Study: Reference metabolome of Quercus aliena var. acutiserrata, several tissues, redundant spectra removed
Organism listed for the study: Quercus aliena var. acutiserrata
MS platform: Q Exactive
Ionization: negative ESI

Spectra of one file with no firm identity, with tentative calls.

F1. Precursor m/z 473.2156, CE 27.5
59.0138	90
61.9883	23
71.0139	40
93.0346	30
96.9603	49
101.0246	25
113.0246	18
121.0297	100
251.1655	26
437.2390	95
Losses from the precursor: HCl to 437.2390. Low-mass fragments fit 113.0246 C5H5O3-, 101.0246 C4H5O3-, 93.0346 C6H5O-, 71.0139 C3H3O2-, 59.0138 C2H3O2-. No confident formula. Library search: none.

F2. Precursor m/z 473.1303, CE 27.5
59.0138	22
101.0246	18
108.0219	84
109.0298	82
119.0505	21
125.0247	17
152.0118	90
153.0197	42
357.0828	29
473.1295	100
C20H25O13-; most likely C20H26O13 as [M-H]-. No structure assigned. Confidence 0.77.
Peak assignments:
  59.0138 C2H3O2-
  101.0246 C4H5O3-
  108.0219 C6H4O2-•
  109.0298 C6H5O2-
  119.0505 C8H7O-
  125.0247 C6H5O3-
  152.0118 C7H4O4-•
  153.0197 C7H5O4-
  357.0828 C15H17O10- loss of C5H8O3
  473.1295 C20H25O13- (precursor)

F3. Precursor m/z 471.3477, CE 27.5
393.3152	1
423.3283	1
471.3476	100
The ion is C30H47O4-. Confidence 1.00.
Peak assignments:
  423.3283 C29H43O2- loss of CH4O2
  471.3476 C30H47O4- (precursor)

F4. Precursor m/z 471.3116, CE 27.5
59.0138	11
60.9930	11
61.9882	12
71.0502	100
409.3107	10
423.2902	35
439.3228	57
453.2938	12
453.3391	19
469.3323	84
Low-mass fragments fit 71.0502 C4H7O-, 59.0138 C2H3O2-. No confident formula. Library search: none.

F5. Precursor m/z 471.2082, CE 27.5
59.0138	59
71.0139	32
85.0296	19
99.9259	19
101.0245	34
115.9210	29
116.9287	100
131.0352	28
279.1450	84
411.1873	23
The ion is C19H35O13-. Likely class: Fatty Acyls. Confidence 0.98.
Peak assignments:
  59.0138 C2H3O2-
  71.0139 C3H3O2-
  85.0296 C4H5O2-
  101.0245 C4H5O3-
  131.0352 C5H7O4-
  279.1450 C12H23O7- loss of C7H12O6
  411.1873 C17H31O11- loss of C2H4O2

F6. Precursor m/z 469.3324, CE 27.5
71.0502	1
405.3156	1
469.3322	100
The ion is C30H45O4-. Confidence 1.00.
Peak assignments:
  71.0502 C4H7O-
  405.3156 C29H41O- loss of CH2O2 + H2O
  469.3322 C30H45O4- (precursor)

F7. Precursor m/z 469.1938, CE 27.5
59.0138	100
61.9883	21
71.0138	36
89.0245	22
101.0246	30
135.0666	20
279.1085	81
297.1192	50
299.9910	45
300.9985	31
Tentative composition C19H33O13-. Confidence 0.89.
Peak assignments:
  59.0138 C2H3O2-
  71.0138 C3H3O2-
  89.0245 C3H5O3-
  101.0246 C4H5O3-
  135.0666 C5H11O4-
  279.1085 C11H19O8- loss of C8H14O5
  297.1192 C11H21O9- loss of C8H12O4

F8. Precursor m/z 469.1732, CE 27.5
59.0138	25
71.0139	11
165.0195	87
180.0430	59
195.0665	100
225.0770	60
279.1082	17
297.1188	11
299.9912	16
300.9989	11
C22H29O11-; most likely C22H30O11 as [M-H]-. No structure assigned. Confidence 0.89.
Peak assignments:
  59.0138 C2H3O2-
  71.0139 C3H3O2-
  165.0195 C8H5O4-
  180.0430 C9H8O4-•
  195.0665 C10H11O4-
  225.0770 C11H13O5-
  279.1082 C11H19O8- loss of C11H10O3
  297.1188 C11H21O9- loss of C11H8O2
Ranked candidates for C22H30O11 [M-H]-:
  COc1cc(C(O)C(CO)Oc2c(OC)cc(C(O)C(O)CO)cc2OC)cc(OC)c1O (in silico): 0.19
  other: 0.81

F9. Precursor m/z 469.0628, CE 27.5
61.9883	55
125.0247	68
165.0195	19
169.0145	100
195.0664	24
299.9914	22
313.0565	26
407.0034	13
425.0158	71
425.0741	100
Losses from the precursor: CO2 to 425.0741. Low-mass fragments fit 125.0247 C6H5O3-. No confident formula. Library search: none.

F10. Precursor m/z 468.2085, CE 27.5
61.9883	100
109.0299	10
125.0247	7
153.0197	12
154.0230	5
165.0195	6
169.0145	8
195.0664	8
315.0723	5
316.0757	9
Low-mass fragments fit 125.0247 C6H5O3-, 109.0299 C6H5O2-. No confident formula. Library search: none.

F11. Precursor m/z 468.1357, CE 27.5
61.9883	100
Ranked ion formulas (unconfirmed): C17H26NO14- 0.82. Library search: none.

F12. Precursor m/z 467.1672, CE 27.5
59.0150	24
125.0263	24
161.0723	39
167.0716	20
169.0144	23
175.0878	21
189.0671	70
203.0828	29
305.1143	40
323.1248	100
Tentative composition C21H27N2O10-. Confidence 0.63.
Peak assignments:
  161.0723 C9H9N2O-
  167.0716 C9H11O3-
  169.0144 C7H5O5-
  175.0878 C10H11N2O-
  189.0671 C10H9N2O2-
  203.0828 C11H11N2O2-
  305.1143 C15H17N2O5- loss of C6H10O5
  323.1248 C15H19N2O6- loss of C6H8O4

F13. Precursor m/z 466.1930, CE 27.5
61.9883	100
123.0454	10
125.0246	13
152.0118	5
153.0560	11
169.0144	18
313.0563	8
Ranked ion formulas (unconfirmed): C19H32NO12- 0.88. If C19H32NO12-: main product ions: 169.0144 C7H5O5-, 153.0560 C8H9O3-, 125.0246 C6H5O3-, 123.0454 C7H7O2-. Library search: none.

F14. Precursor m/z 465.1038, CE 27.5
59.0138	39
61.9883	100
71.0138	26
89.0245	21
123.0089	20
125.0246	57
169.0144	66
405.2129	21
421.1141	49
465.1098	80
Losses from the precursor: CO2 to 421.1141. Low-mass fragments fit 125.0246 C6H5O3-, 89.0245 C3H5O3-, 71.0138 C3H3O2-, 59.0138 C2H3O2-. No confident formula. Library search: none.

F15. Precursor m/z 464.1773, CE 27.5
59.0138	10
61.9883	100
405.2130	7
Low-mass fragments fit 59.0138 C2H3O2-. Ranked ion formulas (unconfirmed): C19H30NO12- 0.90. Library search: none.
